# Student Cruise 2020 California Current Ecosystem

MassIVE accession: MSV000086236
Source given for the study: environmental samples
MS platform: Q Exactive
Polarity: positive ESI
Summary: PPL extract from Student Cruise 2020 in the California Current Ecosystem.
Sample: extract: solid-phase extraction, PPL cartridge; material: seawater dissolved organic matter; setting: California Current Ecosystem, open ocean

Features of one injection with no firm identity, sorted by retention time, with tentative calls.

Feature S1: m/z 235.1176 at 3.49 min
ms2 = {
    83.0498: (143, "C5H7O+ (loss of C5H12O5)"),
    85.0655: 21,
    89.0238: 17,
    89.0603: (72, "C4H9O2+ (loss of C6H10O4)"),
    101.0602: (344, "C5H9O2+ (loss of C5H10O4)"),
    107.0707: (42, "C4H11O3+ (loss of C6H8O3)"),
    111.0444: (532, "C6H7O2+ (loss of C4H12O4)"),
    113.0602: 10,
    124.0761: 12,
    127.0758: 26,
    129.0549: (300, "C6H9O3+ (loss of C4H10O3)"),
    143.0340: 25,
    147.0653: (89, "C6H11O4+ (loss of C4H8O2)"),
    155.0704: (619, "C8H11O3+ (loss of C2H8O3)"),
    173.0810: (999, "C8H13O4+ (loss of C2H6O2)"),
    199.0966: (76, "C10H15O4+ (loss of 2 H2O)"),
    217.0653: 10,
    217.1073: (531, "C10H17O5+ (loss of H2O)"),
    217.1321: 40
}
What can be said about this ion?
Tentatively 6-[2-(2-hydroxyethoxy)ethoxy]-6-oxohexanoic acid, O=C(O)CCCCC(=O)OCCOCCO (C10H18O6, [M+H]+). Class: Hydroxy acids and derivatives. (p = 0.53).
Ranked candidates for C10H18O6 [M+H]+: 6-[2-(2-hydroxyethoxy)ethoxy]-6-oxohexanoic acid, O=C(O)CCCCC(=O)OCCOCCO (53%) | bis(2-hydroxyethyl) hexanedioate, O=C(CCCCC(=O)OCCO)OCCO (18%) | other (29%)

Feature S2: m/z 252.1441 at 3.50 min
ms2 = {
    83.0498: (57, "C5H7O+ (loss of C5H15NO5)"),
    89.0603: (45, "C4H9O2+ (loss of C6H13NO4)"),
    101.0602: (156, "C5H9O2+ (loss of C5H13NO4)"),
    107.0707: (43, "C4H11O3+ (loss of C6H11NO3)"),
    111.0444: (291, "C6H7O2+ (loss of C4H15NO4)"),
    129.0548: (160, "C6H9O3+ (loss of C4H13NO3)"),
    143.0339: 17,
    147.0653: (61, "C6H11O4+ (loss of C4H11NO2)"),
    155.0704: (318, "C8H11O3+ (loss of C2H11NO3)"),
    173.0810: (769, "C8H13O4+ (loss of C2H9NO2)"),
    175.0603: 16,
    192.0650: 11,
    192.1009: 14,
    199.0965: (64, "C10H15O4+ (loss of 2 H2O + NH3)"),
    206.0810: 11,
    206.1171: 23,
    217.1072: (999, "C10H17O5+ (loss of H2O + NH3)"),
    220.0957: 16,
    234.0758: 22,
    234.1121: 40,
    234.1479: 14,
    234.1855: 10,
    235.1174: 23
}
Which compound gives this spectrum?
Tentatively 6-[2-(2-hydroxyethoxy)ethoxy]-6-oxohexanoic acid, O=C(O)CCCCC(=O)OCCOCCO (C10H18O6, [M+NH4]+). (p = 0.64).
Ranked candidates for C10H18O6 [M+NH4]+: 6-[2-(2-hydroxyethoxy)ethoxy]-6-oxohexanoic acid, O=C(O)CCCCC(=O)OCCOCCO (64%) | bis(2-hydroxyethyl) hexanedioate, O=C(CCCCC(=O)OCCO)OCCO (15%) | other (21%)

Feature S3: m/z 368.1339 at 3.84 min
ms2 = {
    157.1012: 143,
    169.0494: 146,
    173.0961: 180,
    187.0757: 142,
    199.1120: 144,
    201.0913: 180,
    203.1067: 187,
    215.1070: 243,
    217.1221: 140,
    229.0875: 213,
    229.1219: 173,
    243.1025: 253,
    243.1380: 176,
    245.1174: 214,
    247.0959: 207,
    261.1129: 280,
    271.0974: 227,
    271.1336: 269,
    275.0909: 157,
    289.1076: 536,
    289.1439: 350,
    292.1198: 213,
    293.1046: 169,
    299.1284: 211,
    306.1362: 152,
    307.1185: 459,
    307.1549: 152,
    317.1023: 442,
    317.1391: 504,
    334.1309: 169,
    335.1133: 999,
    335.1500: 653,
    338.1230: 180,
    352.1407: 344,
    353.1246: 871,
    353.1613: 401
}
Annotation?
Ion formula probably C17H22NO8+.

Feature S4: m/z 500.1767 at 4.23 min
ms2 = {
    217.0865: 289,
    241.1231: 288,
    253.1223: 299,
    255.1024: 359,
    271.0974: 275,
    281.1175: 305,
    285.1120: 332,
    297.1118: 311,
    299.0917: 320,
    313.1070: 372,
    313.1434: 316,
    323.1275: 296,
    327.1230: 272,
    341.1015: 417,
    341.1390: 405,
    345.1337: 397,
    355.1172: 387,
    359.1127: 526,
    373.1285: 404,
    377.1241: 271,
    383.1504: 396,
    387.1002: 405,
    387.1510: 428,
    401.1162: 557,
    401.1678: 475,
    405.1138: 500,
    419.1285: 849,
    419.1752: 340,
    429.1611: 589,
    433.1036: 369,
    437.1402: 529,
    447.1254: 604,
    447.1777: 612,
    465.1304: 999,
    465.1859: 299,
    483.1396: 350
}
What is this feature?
Likely formula C22H26O12 ([M+NH4]+, ion C22H30NO12+).

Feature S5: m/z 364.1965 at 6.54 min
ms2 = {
    83.0497: (53, "C5H7O+"),
    101.0601: (258, "C5H9O2+"),
    111.0444: (436, "C6H7O2+"),
    129.0547: (587, "C6H9O3+"),
    147.0652: (461, "C6H11O4+"),
    183.1017: (139, "C10H15O3+ (loss of C6H15NO5)"),
    201.1121: (999, "C10H17O4+ (loss of C6H13NO4)"),
    220.1333: 12,
    286.1800: 25,
    301.1432: 14,
    311.1496: 17,
    329.1623: 55,
    346.2011: 20,
    347.1491: 25,
    347.1831: 12
}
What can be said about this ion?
Tentatively 6-[4-(5-carboxypentanoyloxy)butoxy]-6-oxohexanoic acid, O=C(O)CCCCC(=O)OCCCCOC(=O)CCCCC(=O)O (C16H26O8, [M+NH4]+). Class: Carboxylic acids and derivatives. (p = 0.63).
Ranked candidates for C16H26O8 [M+NH4]+: 6-[4-(5-carboxypentanoyloxy)butoxy]-6-oxohexanoic acid, O=C(O)CCCCC(=O)OCCCCOC(=O)CCCCC(=O)O (63%) | 6-[3-(5-carboxypentanoyloxy)butoxy]-6-oxohexanoic acid, CC(CCOC(=O)CCCCC(=O)O)OC(=O)CCCCC(=O)O (15%) | other (22%)

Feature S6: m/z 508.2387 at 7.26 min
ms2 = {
    83.0497: (40, "C5H7O+"),
    95.0495: 25,
    107.0858: 28,
    111.0444: (79, "C6H7O2+"),
    123.0808: 24,
    129.0548: 35,
    135.0808: 25,
    153.0547: 24,
    155.0704: (194, "C8H11O3+"),
    173.0810: (999, "C8H13O4+"),
    175.0755: 24,
    185.0963: 28,
    213.0913: 23,
    217.1068: (67, "C10H17O5+"),
    223.1125: 24,
    253.1220: 28,
    293.1161: 23,
    321.1475: 24,
    325.1419: 23,
    335.1256: 38,
    345.1545: (278, "C16H25O8+ (loss of C6H13NO4)"),
    353.1375: 27,
    353.1742: 25,
    367.1522: 28,
    381.1697: 23,
    385.1638: 26,
    395.1460: 27,
    413.1542: 43,
    427.2138: 24,
    437.1951: 26,
    441.1511: 34,
    455.2142: (43, "C19H35O12+ (loss of C3H3N)"),
    459.1557: 39,
    473.2202: 80,
    491.1870: 31,
    491.2297: 29
}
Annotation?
Likely formula C22H34O12 ([M+NH4]+, ion C22H38NO12+). Class: Carboxylic acids and derivatives. (p = 0.83).
Ranked candidates for C22H34O12 [M+NH4]+: O=C(O)CCCCC(=O)OCCOC(=O)CCCCC(=O)OCCOC(=O)CCCCC(=O)O (in silico) (19%) | bis[2-[2-(4-oxobutanoyloxy)ethoxy]ethyl] hexanedioate, O=CCCC(=O)OCCOCCOC(=O)CCCCC(=O)OCCOCCOC(=O)CCC=O (3%) | other (78%)

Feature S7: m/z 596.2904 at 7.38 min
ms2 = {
    81.0706: (48, "C6H9+"),
    83.0497: (82, "C5H7O+"),
    83.0860: 25,
    85.0654: 30,
    95.0496: 19,
    95.0859: 18,
    99.0810: (91, "C6H11O+"),
    101.0602: (41, "C5H9O2+"),
    103.0757: (41, "C5H11O2+"),
    107.0857: 18,
    111.0445: (183, "C6H7O2+"),
    111.0808: 27,
    113.0601: 22,
    119.0858: 17,
    127.0756: (42, "C7H11O2+"),
    129.0549: (77, "C6H9O3+"),
    129.0914: (53, "C7H13O2+"),
    132.0445: 25,
    135.0808: 24,
    143.1066: 25,
    151.0752: 19,
    153.0546: 18,
    155.0704: (955, "C8H11O3+"),
    173.0810: (999, "C8H13O4+"),
    179.0706: 18,
    199.0967: (62, "C10H15O4+"),
    217.1072: (931, "C10H17O5+"),
    226.1802: 29,
    237.1696: (147, "C11H25O5+"),
    261.1335: (73, "C12H21O6+"),
    345.1545: (331, "C16H25O8+"),
    363.1582: 20,
    389.1807: (323, "C18H29O9+"),
    433.2073: (50, "C20H33O10+ (loss of C6H13NO4)"),
    517.2285: (70, "C24H37O12+ (loss of C2H9NO2)"),
    561.2567: (197, "C26H41O13+ (loss of H2O + NH3)")
}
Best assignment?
Likely formula C26H42O14 ([M+NH4]+, ion C26H46NO14+). Class: Carboxylic acids and derivatives. (p = 0.89).
Ranked candidates for C26H42O14 [M+NH4]+: O=C(O)CCCCC(=O)OCCOCCOC(=O)CCCCC(=O)OCCOCCOC(=O)CCCCC(=O)O (in silico) (19%) | other (81%)

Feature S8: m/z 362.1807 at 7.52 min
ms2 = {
    83.0497: (48, "C5H7O+"),
    83.0861: 17,
    89.0238: 11,
    101.0599: 19,
    111.0444: (92, "C6H7O2+"),
    111.0808: 13,
    113.0600: 13,
    127.0754: 25,
    129.0549: 35,
    155.0703: (576, "C8H11O3+"),
    173.0810: (410, "C8H13O4+ (loss of C8H15NO4)"),
    199.0965: 23,
    217.1070: (251, "C10H17O5+ (loss of C6H11NO3)"),
    253.1048: 14,
    281.1524: 12,
    284.1344: 11,
    299.1647: 19,
    302.1416: 11,
    313.1294: 11,
    327.1572: 32,
    330.1354: 15,
    330.1708: 11,
    344.1532: 10,
    344.1885: 12,
    345.1545: (999, "C16H25O8+ (loss of NH3)")
}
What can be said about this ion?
Tentatively 1,4,11,14-tetraoxacycloicosane-5,10,15,20-tetrone, O=C1CCCCC(=O)OCCOC(=O)CCCCC(=O)OCCO1 (C16H24O8, [M+NH4]+). Class: Carboxylic acids and derivatives. (p = 0.54).
Ranked candidates for C16H24O8 [M+NH4]+: 1,4,11,14-tetraoxacycloicosane-5,10,15,20-tetrone, O=C1CCCCC(=O)OCCOC(=O)CCCCC(=O)OCCO1 (54%) | 1,6,11,16-tetraoxacycloicosane-2,5,12,15-tetrone, O=C1CCC(=O)OCCCCOC(=O)CCC(=O)OCCCCO1 (3%) | other (43%)

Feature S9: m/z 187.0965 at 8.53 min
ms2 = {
    79.0549: 11,
    81.0706: (57, "C6H9+ (loss of C3H6O4)"),
    83.0498: (134, "C5H7O+ (loss of C4H8O3)"),
    89.0238: (56, "C3H5O3+ (loss of C6H10O)"),
    91.9511: 10,
    95.0860: (124, "C7H11+ (loss of C2H4O4)"),
    97.0653: 23,
    99.0450: 11,
    99.0810: (77, "C6H11O+ (loss of C3H4O3)"),
    101.0603: (75, "C5H9O2+ (loss of C4H6O2)"),
    103.0392: (55, "C4H7O3+ (loss of C5H8O)"),
    109.0653: 11,
    109.1017: 17,
    111.0444: (274, "C6H7O2+ (loss of C3H8O2)"),
    113.0600: 28,
    115.0756: (70, "C6H11O2+ (loss of C3H4O2)"),
    118.9679: 10,
    119.9754: 16,
    123.0808: (40, "C8H11O+ (loss of CH2O2 + H2O)"),
    127.0756: (77, "C7H11O2+ (loss of C2H4O2)"),
    129.0549: (174, "C6H9O3+ (loss of C3H6O)"),
    131.0856: 20,
    137.0598: 17,
    143.0705: 15,
    143.0865: 11,
    145.0653: 12,
    145.1009: 46,
    155.0703: (999, "C8H11O3+ (loss of CH4O)"),
    159.0809: 32,
    159.1170: 42,
    172.0886: 16,
    187.0968: (569, "precursor")
}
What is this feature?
Likely formula C9H14O4 ([M+H]+, ion C9H15O4+). (p = 0.74)

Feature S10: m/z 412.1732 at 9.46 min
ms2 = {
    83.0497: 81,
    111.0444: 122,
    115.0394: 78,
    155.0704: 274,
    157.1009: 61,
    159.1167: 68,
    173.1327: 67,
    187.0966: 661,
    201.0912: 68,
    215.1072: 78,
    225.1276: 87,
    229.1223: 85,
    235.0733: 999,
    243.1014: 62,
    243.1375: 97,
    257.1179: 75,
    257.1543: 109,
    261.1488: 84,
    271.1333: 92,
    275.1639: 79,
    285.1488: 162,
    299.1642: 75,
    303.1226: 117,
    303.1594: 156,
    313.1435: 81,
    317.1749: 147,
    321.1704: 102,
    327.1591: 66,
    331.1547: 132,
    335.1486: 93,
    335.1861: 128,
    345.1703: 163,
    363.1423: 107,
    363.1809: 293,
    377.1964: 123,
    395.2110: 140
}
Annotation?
Ranked ion formulas (unconfirmed): C21H27NNaO6+, score 0.09. Low-mass fragments fit 173.1327 C13H17+, 155.0704 C8H11O3+, 115.0394 C5H7O3+, 111.0444 C6H7O2+, 83.0497 C5H7O+.

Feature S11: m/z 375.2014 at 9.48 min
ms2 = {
    83.0498: (366, "C5H7O+"),
    95.0859: (289, "C7H11+"),
    111.0444: (937, "C6H7O2+"),
    115.0758: (624, "C6H11O2+"),
    119.0859: (292, "C9H11+"),
    129.0548: (630, "C6H9O3+"),
    143.0705: (747, "C7H11O3+"),
    157.1010: (353, "C12H13+"),
    159.1165: (333, "C12H15+"),
    161.0810: (517, "C7H13O4+"),
    171.1171: (311, "C13H15+"),
    173.0964: (296, "C12H13O+"),
    183.1172: (326, "C14H15+ (loss of C4H16O8)"),
    195.1176: (382, "C15H15+ (loss of C3H16O8)"),
    209.1326: (392, "C16H17+ (loss of C2H14O8)"),
    213.1273: (380, "C15H17O+ (loss of C3H14O7)"),
    215.1280: (999, "C11H19O4+ (loss of C7H12O4)"),
    223.1122: 298,
    227.1071: (429, "C15H15O2+ (loss of C3H16O6)"),
    237.1275: 553,
    241.0856: 298,
    241.1227: (569, "C16H17O2+ (loss of C2H14O6)"),
    255.1378: (834, "C17H19O2+ (loss of CH12O6)"),
    265.1226: 403,
    269.1536: 579,
    283.1330: 622,
    287.1649: 312,
    297.1484: 667,
    297.1843: 346,
    301.1429: 307,
    315.1594: 835,
    325.1436: 381,
    329.1721: 342,
    343.1535: 683,
    343.1919: 404,
    357.2068: 476
}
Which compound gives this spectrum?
Ion formula probably C18H31O8+. (p = 0.75)

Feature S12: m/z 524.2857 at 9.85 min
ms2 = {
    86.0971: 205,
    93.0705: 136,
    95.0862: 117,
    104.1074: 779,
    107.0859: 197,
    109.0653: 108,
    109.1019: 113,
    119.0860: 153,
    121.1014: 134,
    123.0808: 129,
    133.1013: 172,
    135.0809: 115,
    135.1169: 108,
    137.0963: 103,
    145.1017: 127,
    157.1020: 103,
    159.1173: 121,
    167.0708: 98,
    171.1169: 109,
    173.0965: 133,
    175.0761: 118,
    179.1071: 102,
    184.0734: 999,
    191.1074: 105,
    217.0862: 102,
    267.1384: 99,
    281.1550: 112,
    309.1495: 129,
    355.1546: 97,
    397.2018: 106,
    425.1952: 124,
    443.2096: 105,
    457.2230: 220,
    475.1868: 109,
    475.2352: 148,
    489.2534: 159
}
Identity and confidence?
Ranked ion formulas (unconfirmed): C27H42NO9+, score 0.77. If C27H42NO9+: fragments: 475.2352 C26H35O8+, 457.2230 C26H33O7+, 397.2018 C24H29O5+, 281.1550 C19H21O2+, 267.1384 C18H19O2+, 217.0862 C13H13O3+, 191.1074 C12H15O2+, 179.1071 C11H15O2+, 175.0761 C11H11O2+, 173.0965 C12H13O+, 171.1169 C13H15+, 167.0708 C9H11O3+, 159.1173 C12H15+, 157.1020 C12H13+, 145.1017 C11H13+, 137.0963 C9H13O+, 135.1169 C10H15+, 135.0809 C9H11O+, 133.1013 C10H13+, 123.0808 C8H11O+, 121.1014 C9H13+, 119.0860 C9H11+, 109.1019 C8H13+, 109.0653 C7H9O+, 107.0859 C8H11+, 95.0862 C7H11+, 93.0705 C7H9+.

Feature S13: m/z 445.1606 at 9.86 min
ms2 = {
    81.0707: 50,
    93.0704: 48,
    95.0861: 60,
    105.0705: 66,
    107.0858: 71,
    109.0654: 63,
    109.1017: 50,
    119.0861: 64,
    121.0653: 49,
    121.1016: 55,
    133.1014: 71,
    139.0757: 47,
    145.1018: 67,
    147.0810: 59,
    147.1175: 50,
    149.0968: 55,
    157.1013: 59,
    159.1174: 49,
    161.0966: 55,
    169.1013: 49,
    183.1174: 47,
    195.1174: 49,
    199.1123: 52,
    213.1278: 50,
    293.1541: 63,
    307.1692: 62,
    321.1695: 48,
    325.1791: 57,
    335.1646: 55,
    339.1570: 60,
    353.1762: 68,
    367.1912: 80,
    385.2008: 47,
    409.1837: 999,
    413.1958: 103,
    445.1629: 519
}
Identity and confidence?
Low-mass fragments fit 157.1013 C12H13+, 149.0968 C10H13O+, 145.1018 C11H13+, 133.1014 C10H13+, 121.1016 C9H13+, 119.0861 C9H11+, 109.1017 C8H13+, 109.0654 C7H9O+, 107.0858 C8H11+, 105.0705 C8H9+, 95.0861 C7H11+.

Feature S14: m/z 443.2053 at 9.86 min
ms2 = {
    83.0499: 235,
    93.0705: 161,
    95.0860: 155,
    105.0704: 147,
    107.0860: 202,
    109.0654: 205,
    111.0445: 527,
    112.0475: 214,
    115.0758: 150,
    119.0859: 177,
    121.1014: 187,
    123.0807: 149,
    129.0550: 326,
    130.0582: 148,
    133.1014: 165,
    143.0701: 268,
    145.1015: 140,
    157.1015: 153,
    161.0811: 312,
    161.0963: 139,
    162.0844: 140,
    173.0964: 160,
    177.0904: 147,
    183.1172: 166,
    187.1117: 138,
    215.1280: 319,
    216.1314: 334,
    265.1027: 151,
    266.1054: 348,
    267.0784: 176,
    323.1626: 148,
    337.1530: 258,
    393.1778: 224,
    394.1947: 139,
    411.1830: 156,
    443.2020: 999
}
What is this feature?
Low-mass fragments fit 161.0811 C7H13O4+, 157.1015 C12H13+, 145.1015 C11H13+, 133.1014 C10H13+, 129.0550 C6H9O3+, 123.0807 C8H11O+, 121.1014 C9H13+, 119.0859 C9H11+, 115.0758 C6H11O2+, 111.0445 C6H7O2+, 109.0654 C7H9O+, 107.0860 C8H11+, 105.0704 C8H9+, 95.0860 C7H11+, 93.0705 C7H9+.

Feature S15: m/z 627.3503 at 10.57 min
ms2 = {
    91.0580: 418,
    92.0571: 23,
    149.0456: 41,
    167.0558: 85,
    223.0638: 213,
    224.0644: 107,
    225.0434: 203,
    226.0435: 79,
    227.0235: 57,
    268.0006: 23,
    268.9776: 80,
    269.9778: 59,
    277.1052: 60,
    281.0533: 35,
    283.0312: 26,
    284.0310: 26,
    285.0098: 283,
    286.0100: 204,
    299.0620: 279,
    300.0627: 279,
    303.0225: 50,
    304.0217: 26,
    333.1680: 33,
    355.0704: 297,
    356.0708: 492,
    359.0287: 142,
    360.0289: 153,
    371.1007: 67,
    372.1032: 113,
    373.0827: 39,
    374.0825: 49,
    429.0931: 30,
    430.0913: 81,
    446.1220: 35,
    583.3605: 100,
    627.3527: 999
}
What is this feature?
Ion formula probably C32H47N6O7+. This spectrum alone may not be enough to confirm it.
